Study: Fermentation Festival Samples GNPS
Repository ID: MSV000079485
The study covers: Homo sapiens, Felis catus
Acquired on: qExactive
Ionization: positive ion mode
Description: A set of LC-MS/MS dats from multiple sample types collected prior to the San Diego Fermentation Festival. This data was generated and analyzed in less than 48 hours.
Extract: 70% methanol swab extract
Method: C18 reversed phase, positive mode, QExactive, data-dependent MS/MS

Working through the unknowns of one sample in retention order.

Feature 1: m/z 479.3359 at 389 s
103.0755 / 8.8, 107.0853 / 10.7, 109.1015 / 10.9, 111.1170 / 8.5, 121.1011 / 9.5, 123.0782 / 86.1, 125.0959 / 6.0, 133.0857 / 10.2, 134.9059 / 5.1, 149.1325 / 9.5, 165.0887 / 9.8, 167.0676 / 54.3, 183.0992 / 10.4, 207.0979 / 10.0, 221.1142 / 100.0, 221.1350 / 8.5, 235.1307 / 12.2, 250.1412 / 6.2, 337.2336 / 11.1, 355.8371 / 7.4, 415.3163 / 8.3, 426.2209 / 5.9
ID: Low-mass fragments fit 149.1325 C11H17+, 133.0857 C6H13O3+, 125.0959 C8H13O+, 111.1170 C8H15+, 109.1015 C8H13+, 107.0853 C8H11+, 103.0755 C5H11O2+.

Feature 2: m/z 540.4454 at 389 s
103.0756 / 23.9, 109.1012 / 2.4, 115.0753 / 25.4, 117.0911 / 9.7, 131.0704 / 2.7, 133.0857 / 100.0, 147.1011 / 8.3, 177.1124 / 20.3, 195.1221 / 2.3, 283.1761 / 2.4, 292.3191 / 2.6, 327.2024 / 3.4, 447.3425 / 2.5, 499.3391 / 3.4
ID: Low-mass fragments fit 133.0857 C6H13O3+, 117.0911 C6H13O2+, 115.0753 C6H11O2+, 103.0756 C5H11O2+. Often a marker: 133.0857 (polyethylene glycol unit); isomers are possible.

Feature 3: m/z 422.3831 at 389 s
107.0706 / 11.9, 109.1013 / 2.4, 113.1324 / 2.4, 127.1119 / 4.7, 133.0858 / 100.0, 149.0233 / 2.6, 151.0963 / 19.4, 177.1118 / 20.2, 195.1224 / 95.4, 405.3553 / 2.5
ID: Low-mass fragments fit 133.0858 C6H13O3+, 107.0706 C4H11O3+. Often a marker: 133.0858 (polyethylene glycol unit); isomers are possible.

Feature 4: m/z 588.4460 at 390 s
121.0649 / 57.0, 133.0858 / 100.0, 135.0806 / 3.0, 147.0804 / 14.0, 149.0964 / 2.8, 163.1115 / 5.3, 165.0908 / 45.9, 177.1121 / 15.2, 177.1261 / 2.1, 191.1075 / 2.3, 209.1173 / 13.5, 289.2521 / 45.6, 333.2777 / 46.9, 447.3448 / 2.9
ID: Low-mass fragments fit 163.1115 C11H15O+, 133.0858 C6H13O3+, 121.0649 C8H9O+. Often a marker: 133.0858 (polyethylene glycol unit); isomers are possible.

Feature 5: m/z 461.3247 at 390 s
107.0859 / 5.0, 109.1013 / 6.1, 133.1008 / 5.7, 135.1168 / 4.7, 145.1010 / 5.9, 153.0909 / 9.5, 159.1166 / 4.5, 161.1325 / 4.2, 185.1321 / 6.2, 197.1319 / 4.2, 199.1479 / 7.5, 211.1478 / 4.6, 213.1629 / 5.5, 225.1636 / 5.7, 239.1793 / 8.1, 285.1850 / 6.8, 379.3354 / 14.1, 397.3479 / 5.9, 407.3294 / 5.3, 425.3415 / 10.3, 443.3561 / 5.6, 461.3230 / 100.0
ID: Low-mass fragments fit 161.1325 C12H17+, 159.1166 C12H15+, 145.1010 C11H13+, 135.1168 C10H15+, 133.1008 C10H13+, 109.1013 C8H13+, 107.0859 C8H11+.

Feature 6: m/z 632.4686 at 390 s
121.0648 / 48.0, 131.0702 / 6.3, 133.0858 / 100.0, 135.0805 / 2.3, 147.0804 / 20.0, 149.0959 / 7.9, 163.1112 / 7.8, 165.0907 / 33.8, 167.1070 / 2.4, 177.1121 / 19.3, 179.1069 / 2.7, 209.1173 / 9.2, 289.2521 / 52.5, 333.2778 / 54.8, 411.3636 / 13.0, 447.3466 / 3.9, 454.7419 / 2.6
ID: Low-mass fragments fit 149.0959 C10H13O+, 133.0858 C6H13O3+, 131.0702 C6H11O3+, 121.0648 C8H9O+. Often a marker: 133.0858 (polyethylene glycol unit); isomers are possible.

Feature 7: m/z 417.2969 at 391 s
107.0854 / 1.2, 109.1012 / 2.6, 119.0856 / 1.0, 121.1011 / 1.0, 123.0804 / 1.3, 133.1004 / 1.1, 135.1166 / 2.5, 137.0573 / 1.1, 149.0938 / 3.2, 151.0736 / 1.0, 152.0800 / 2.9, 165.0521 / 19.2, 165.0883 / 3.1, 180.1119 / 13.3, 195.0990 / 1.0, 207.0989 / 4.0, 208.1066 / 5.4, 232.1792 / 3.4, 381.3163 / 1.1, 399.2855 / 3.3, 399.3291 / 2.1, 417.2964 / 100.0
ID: Low-mass fragments fit 135.1166 C10H15+, 133.1004 C10H13+, 123.0804 C8H11O+, 119.0856 C9H11+, 109.1012 C8H13+, 107.0854 C8H11+.

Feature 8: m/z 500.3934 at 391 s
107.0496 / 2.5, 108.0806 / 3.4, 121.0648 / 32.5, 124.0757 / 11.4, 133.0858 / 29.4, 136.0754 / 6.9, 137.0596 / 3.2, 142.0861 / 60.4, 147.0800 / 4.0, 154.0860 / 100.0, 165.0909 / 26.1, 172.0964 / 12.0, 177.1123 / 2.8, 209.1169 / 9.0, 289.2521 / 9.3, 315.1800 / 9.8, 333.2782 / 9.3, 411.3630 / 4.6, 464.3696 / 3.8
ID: Low-mass fragments fit 154.0860 C8H12NO2+, 142.0861 C7H12NO2+, 136.0754 C8H10NO+, 133.0858 C6H13O3+, 124.0757 C7H10NO+, 121.0648 C8H9O+. Often a marker: 133.0858 (polyethylene glycol unit); isomers are possible.
